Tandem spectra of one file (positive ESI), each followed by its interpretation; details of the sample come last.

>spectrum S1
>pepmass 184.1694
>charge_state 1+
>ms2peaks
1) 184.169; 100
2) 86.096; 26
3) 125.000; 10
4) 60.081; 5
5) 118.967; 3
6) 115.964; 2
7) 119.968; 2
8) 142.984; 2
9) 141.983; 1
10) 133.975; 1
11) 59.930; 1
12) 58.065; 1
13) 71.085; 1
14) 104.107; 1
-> Best ion formula, uncertain: C11H22NO+. (p = 0.89). Elutes at 14.0 min.
Peak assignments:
- 184.169: C11H22NO+ precursor
- 86.096: C5H12N+ loss of C6H10O
- 60.081: C3H10N+

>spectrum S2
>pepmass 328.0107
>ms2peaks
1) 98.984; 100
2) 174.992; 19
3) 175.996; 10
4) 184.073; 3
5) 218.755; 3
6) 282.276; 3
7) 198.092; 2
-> Best ion formula, uncertain: C9H19Cl3O4P+. Class: Organic phosphoric acids and derivatives. The selected precursor is its M+1 isotope peak. (p = 0.82). Elutes at 14.0 min.

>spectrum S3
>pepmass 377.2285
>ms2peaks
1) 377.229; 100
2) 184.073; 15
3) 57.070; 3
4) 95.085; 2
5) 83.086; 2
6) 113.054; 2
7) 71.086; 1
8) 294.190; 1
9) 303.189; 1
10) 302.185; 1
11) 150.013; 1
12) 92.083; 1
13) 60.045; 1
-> Low-mass fragments fit 95.085 C7H11+, 83.086 C6H11+, 71.086 C5H11+, 57.070 C4H9+. Elutes at 14.1 min.

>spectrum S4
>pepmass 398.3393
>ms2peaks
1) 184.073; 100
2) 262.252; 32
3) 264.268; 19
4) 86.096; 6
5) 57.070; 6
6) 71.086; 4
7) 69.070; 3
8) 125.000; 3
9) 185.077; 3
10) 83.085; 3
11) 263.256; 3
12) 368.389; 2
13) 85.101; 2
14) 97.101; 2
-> Low-mass fragments fit 86.096 C5H12N+, 57.070 C4H9+. Elutes at 14.1 min.

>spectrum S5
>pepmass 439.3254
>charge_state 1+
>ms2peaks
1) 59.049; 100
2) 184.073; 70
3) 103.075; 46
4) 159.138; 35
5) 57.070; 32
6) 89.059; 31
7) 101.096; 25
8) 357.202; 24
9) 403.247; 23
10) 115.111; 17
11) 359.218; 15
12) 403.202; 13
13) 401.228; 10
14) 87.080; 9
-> Low-mass fragments fit 159.138 C9H19O2+, 115.111 C7H15O+, 103.075 C5H11O2+, 101.096 C6H13O+, 89.059 C4H9O2+, 87.080 C5H11O+, 59.049 C3H7O+, 57.070 C4H9+. Elutes at 14.1 min.

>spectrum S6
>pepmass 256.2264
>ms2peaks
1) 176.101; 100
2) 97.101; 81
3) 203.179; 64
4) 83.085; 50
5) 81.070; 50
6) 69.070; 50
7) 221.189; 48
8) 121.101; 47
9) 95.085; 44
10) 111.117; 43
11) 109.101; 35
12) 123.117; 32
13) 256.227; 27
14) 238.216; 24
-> The ion is C15H30NO2+. (p = 1.00). Elutes at 14.1 min.
Peak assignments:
- 256.227: C15H30NO2+ precursor
- 238.216: C15H28NO+ loss of H2O
- 221.189: C15H25O+ loss of H2O + NH3
- 203.179: C15H23+ loss of 2 H2O + NH3
- 123.117: C9H15+
- 121.101: C9H13+
- 111.117: C8H15+
- 109.101: C8H13+
- 97.101: C7H13+
- 95.085: C7H11+
- 83.085: C6H11+
- 81.070: C6H9+
- 69.070: C5H9+

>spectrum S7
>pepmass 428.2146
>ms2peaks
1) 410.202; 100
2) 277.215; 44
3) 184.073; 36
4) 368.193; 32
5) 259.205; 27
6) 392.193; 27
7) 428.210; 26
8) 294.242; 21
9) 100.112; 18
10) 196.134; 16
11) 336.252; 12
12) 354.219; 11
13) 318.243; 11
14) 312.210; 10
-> Precursor loses 2 H2O to 392.193, C2H4O2 to 368.193. Low-mass fragments fit 100.112 C6H14N+. Elutes at 14.1 min.

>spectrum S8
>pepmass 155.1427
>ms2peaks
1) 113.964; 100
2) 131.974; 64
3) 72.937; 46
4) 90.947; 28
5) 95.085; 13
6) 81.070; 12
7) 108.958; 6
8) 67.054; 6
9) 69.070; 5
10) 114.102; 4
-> C10H19O+; most likely C10H18O as [M+H]+. No structure assigned. Some main peaks are unassigned, so the spectrum may be mixed. Elutes at 14.2 min.

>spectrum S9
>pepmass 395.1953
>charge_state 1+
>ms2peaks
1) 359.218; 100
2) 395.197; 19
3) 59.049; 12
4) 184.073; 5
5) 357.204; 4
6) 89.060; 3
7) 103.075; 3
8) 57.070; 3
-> Precursor loses HCl to 359.218. Low-mass fragments fit 59.049 C3H7O+. Elutes at 14.2 min.

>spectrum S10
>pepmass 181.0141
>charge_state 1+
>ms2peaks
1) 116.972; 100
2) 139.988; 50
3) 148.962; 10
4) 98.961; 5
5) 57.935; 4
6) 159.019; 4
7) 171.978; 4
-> Likely inorganic or metal-containing ion. (p = 0.80). Elutes at 14.2 min.

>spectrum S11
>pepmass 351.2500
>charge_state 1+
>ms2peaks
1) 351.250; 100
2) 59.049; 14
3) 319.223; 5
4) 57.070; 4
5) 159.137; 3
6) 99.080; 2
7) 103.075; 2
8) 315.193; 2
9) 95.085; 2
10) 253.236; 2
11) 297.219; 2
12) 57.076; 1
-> Best ion formula, uncertain: C19H36NaO4+. (p = 0.51). Elutes at 14.2 min.
Structure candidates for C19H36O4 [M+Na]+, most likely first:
- CCCCC(CC)CC1(CC)CC(CC)C(CC(=O)OC)OO1, p=0.14
- methyl 8-acetyloxyhexadecanoate, CCCCCCCCC(CCCCCCC(=O)OC)OC(C)=O, p=0.03
- not listed, p=0.83
Peak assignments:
- 351.250: C19H36NaO4+ precursor
- 319.223: C18H32NaO3+ loss of CH4O
- 159.137: C9H19O2+
- 103.075: C5H11O2+
- 99.080: C6H11O+
- 95.085: C7H11+
- 59.049: C3H7O+
- 57.070: C4H9+

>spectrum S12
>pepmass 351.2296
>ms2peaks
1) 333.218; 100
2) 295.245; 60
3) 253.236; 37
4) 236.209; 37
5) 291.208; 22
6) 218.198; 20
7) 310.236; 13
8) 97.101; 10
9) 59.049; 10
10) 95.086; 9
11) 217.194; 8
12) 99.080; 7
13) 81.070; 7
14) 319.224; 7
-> Precursor loses H2O to 333.218, C2H4O2 to 291.208. Low-mass fragments fit 99.080 C6H11O+, 97.101 C7H13+, 95.086 C7H11+, 81.070 C6H9+, 59.049 C3H7O+. Elutes at 14.3 min.

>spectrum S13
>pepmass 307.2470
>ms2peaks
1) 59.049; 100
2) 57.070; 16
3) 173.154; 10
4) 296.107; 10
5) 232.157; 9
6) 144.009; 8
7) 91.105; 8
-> Candidate ion formulas, none certain: C16H35O5+, score 0.59. The first would be C16H34O5 as [M+H]+. Assuming C16H35O5+: main product ions: 59.049 C3H7O+, 57.070 C4H9+. Elutes at 14.3 min.

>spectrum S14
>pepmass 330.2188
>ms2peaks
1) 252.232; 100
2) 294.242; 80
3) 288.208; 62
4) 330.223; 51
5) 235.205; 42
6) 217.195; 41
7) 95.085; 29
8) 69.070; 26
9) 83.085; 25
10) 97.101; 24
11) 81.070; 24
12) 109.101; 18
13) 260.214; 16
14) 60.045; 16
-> Precursor loses HCl to 294.242, C2H2O to 288.208. Low-mass fragments fit 109.101 C8H13+, 97.101 C7H13+, 95.085 C7H11+, 83.085 C6H11+, 81.070 C6H9+, 69.070 C5H9+, 60.045 C2H6NO+. Elutes at 14.3 min.

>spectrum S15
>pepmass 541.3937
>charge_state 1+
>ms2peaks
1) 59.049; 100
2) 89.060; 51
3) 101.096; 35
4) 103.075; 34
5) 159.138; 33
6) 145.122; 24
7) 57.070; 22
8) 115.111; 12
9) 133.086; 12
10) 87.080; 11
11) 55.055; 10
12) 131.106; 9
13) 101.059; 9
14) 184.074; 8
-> Best ion formula, uncertain: C27H57O10+. (p = 0.58). Elutes at 14.3 min.
Peak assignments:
- 159.138: C9H19O2+
- 145.122: C8H17O2+
- 133.086: C6H13O3+
- 131.106: C7H15O2+
- 115.111: C7H15O+
- 103.075: C5H11O2+
- 101.096: C6H13O+
- 101.059: C5H9O2+
- 89.060: C4H9O2+
- 87.080: C5H11O+
- 59.049: C3H7O+
- 57.070: C4H9+
- 55.055: C4H7+

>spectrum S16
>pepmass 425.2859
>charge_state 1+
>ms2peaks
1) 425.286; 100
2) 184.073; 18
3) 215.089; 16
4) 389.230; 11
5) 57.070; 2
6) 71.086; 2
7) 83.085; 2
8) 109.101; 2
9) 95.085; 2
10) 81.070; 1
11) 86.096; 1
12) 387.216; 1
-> Low-mass fragments fit 109.101 C8H13+, 95.085 C7H11+, 86.096 C5H12N+, 83.085 C6H11+, 81.070 C6H9+, 71.086 C5H11+, 57.070 C4H9+. Elutes at 14.3 min.

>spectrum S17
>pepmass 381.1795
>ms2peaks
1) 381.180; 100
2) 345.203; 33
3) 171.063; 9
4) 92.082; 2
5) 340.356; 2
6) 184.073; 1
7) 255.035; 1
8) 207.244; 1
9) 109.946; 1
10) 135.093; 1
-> Precursor loses HCl to 345.203. Elutes at 14.3 min.

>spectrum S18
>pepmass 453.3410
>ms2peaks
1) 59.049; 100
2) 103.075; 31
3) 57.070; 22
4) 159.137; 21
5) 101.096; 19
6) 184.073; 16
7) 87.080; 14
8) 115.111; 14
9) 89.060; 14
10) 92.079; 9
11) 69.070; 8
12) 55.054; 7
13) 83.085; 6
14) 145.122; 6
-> C23H49O8+; most likely C23H48O8 as [M+H]+. No structure assigned. Class: Organooxygen compounds. (p = 0.79). Elutes at 14.4 min.
Structure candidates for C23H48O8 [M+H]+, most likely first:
- CCCCOCCCOCCOCCOCCOCCOCCOCCOCCCC (in silico), p=0.08
- CCCCCOCCOCCOCCOCCOCCOCCOCCOCCCC, p=0.04
- CCOCC(C)OCC(C)OCC(C)OCC(C)OCC(C)OCC(C)OCC(C)O, p=0.03
- not listed, p=0.85
Peak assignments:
- 184.073: C9H12O4+•
- 159.137: C9H19O2+
- 145.122: C8H17O2+
- 115.111: C7H15O+
- 103.075: C5H11O2+
- 101.096: C6H13O+
- 89.060: C4H9O2+
- 87.080: C5H11O+
- 83.085: C6H11+
- 69.070: C5H9+
- 59.049: C3H7O+
- 57.070: C4H9+
- 55.054: C4H7+

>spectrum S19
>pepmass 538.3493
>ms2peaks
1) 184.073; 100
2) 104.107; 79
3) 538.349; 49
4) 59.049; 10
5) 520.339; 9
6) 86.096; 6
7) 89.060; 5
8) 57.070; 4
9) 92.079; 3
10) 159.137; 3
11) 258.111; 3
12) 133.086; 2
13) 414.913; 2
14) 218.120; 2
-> Probably LPC 18:1;O, C26H52NO8P, as [M+H]+. (p = 0.89). Elutes at 14.5 min.
Peak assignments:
- 538.349: C26H53NO8P+ precursor
- 520.339: C26H51NO7P+ loss of H2O
- 184.073: C5H15NO4P+
- 104.107: C5H14NO+
- 89.060: C4H9O2+
- 86.096: C5H12N+
- 59.049: C3H7O+

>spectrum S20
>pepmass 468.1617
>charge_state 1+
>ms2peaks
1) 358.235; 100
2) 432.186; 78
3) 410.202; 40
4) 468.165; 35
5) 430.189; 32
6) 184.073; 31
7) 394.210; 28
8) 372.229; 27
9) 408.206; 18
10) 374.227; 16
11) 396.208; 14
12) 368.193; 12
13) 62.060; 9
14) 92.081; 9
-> Precursor loses HCl to 432.186. Low-mass fragments fit 62.060 C2H8NO+. Elutes at 14.5 min.

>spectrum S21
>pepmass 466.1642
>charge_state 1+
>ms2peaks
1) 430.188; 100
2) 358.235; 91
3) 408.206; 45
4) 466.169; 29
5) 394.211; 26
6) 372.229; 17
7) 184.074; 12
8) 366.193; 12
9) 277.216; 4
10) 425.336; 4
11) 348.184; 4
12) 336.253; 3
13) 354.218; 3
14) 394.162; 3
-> Best ion formula, uncertain: C20H36Cl3NNaO3+. This ion alone may not settle the call. (p = 0.76). Elutes at 14.5 min.
Peak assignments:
- 466.169: C20H36Cl3NNaO3+ precursor
- 430.188: C20H35Cl2NNaO3+ loss of HCl
- 408.206: C20H36Cl2NO3+ loss of ClNa

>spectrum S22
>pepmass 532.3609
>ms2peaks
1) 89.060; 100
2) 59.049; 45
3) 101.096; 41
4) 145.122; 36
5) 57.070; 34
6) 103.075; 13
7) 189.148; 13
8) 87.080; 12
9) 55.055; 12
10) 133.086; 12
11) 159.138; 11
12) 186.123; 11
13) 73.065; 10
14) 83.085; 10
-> Low-mass fragments fit 159.138 C9H19O2+, 145.122 C8H17O2+, 133.086 C6H13O3+, 103.075 C5H11O2+, 101.096 C6H13O+, 89.060 C4H9O2+, 87.080 C5H11O+, 83.085 C6H11+, 73.065 C4H9O+, 59.049 C3H7O+, 57.070 C4H9+, 55.055 C4H7+. Elutes at 14.6 min.

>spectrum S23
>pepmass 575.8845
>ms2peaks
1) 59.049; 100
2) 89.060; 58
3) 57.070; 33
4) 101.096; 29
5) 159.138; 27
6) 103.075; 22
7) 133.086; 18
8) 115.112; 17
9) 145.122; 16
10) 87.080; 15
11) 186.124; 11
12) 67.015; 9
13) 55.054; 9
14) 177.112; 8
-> Low-mass fragments fit 159.138 C9H19O2+, 145.122 C8H17O2+, 133.086 C6H13O3+, 115.112 C7H15O+, 103.075 C5H11O2+, 101.096 C6H13O+, 89.060 C4H9O2+, 87.080 C5H11O+, 59.049 C3H7O+, 57.070 C4H9+, 55.054 C4H7+. Elutes at 14.6 min.

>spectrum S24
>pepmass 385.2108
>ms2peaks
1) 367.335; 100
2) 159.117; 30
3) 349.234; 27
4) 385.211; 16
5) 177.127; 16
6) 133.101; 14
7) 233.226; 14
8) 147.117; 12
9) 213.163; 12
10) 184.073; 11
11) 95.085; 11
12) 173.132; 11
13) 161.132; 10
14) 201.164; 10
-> Best ion formula, uncertain: C22H29N2O4+. The call may need more than this one scan. Elutes at 14.6 min.

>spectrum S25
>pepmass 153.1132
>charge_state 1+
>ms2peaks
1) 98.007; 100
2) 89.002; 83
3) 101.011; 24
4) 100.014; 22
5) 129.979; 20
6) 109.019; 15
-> The ion is C7H13N4+. A better scan would help confirm this. Some main peaks are unassigned, so the spectrum may be mixed. Elutes at 14.6 min.

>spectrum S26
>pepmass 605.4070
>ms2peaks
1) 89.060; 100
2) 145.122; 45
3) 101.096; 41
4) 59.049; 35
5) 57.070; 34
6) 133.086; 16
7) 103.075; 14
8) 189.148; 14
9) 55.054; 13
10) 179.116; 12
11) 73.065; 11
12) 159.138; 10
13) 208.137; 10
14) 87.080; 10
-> Low-mass fragments fit 159.138 C9H19O2+, 145.122 C8H17O2+, 133.086 C6H13O3+, 103.075 C5H11O2+, 101.096 C6H13O+, 89.060 C4H9O2+, 87.080 C5H11O+, 73.065 C4H9O+, 59.049 C3H7O+, 57.070 C4H9+, 55.054 C4H7+. Elutes at 14.7 min.

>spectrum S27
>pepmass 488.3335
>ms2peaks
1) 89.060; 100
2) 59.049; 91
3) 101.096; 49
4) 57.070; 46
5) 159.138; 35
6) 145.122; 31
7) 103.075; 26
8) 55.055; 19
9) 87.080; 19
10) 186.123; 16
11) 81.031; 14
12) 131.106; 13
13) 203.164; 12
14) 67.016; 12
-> Low-mass fragments fit 159.138 C9H19O2+, 145.122 C8H17O2+, 131.106 C7H15O2+, 103.075 C5H11O2+, 101.096 C6H13O+, 89.060 C4H9O2+, 87.080 C5H11O+, 59.049 C3H7O+, 57.070 C4H9+, 55.055 C4H7+. Elutes at 14.7 min.

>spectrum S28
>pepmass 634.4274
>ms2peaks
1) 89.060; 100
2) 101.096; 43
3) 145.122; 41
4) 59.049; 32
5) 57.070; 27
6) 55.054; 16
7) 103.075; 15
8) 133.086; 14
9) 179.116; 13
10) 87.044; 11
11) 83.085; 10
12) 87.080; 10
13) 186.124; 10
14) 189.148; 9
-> Low-mass fragments fit 145.122 C8H17O2+, 133.086 C6H13O3+, 103.075 C5H11O2+, 101.096 C6H13O+, 89.060 C4H9O2+, 87.080 C5H11O+, 87.044 C4H7O2+, 83.085 C6H11+, 59.049 C3H7O+, 57.070 C4H9+, 55.054 C4H7+. Elutes at 14.9 min.

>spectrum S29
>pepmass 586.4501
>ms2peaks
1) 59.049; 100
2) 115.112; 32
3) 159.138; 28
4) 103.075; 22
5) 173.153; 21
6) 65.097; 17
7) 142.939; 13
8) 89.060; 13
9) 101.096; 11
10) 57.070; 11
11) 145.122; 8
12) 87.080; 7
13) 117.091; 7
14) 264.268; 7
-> C29H64NO10+; most likely C29H60O10 as [M+NH4]+. No structure assigned. Class: Organooxygen compounds. (p = 0.88). Elutes at 14.9 min.
Peak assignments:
- 264.268: C18H34N+
- 173.153: C10H21O2+
- 159.138: C9H19O2+
- 145.122: C8H17O2+
- 117.091: C6H13O2+
- 115.112: C7H15O+
- 103.075: C5H11O2+
- 101.096: C6H13O+
- 89.060: C4H9O2+
- 87.080: C5H11O+
- 59.049: C3H7O+
- 57.070: C4H9+

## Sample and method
Organism: Homo sapiens
Preparation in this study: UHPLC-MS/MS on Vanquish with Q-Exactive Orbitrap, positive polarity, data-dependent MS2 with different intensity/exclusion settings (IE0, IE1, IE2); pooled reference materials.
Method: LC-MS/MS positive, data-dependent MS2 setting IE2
Material: cord serum
Data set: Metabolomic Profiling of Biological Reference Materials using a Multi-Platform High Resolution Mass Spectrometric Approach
Keywords: Metabolomics, Biofluid
